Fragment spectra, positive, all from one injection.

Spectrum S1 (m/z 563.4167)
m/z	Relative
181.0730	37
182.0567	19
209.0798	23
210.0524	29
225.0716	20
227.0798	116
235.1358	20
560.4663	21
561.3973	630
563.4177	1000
Ion formula C34H56N2NaO3+; adduct and structure open. Another ion of the same compound would help confirm this. Observed at 10.3 min.

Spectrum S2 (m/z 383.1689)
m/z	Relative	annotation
121.0648	251	C8H9O+
123.0420	1000
125.0219	237
151.0738	161
163.0726	284	C8H12NaO2+
164.0801	180
177.0861	223
179.0661	427
179.1049	212
181.0841	198
193.0832	235	C9H14NaO3+
195.1021	157	C11H15O3+
209.0789	226
223.0970	302
225.0739	166
235.1368	180
237.1110	505	C13H17O4+
255.1218	467	C13H19O5+
311.1496	307
381.1859	344
381.2296	182
383.1658	231	precursor
C17H28NaO8+; most likely C17H28O8 as [M+Na]+. No structure assigned. This scan alone may not settle the call. Observed at 10.3 min.

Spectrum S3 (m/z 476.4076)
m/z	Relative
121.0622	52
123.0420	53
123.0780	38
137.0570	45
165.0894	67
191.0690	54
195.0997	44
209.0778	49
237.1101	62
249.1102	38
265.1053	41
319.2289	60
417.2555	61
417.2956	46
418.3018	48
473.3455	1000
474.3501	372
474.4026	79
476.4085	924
Ion formula C28H55NNaO3+; adduct and structure open. Another ion of the same compound would help confirm this. Much of the strong signal is not assigned to this ion. Observed at 10.2 min.

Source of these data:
MS platform: maXis
Sample metadata: run type: standard; material: synthetic N-acyl amide mixture from C23:0 fatty acid; method: LC-MS/MS positive mode, maXis Q-ToF
Project: Synthetic mixtures of acyl amides
Tags: acyl amides, lipid
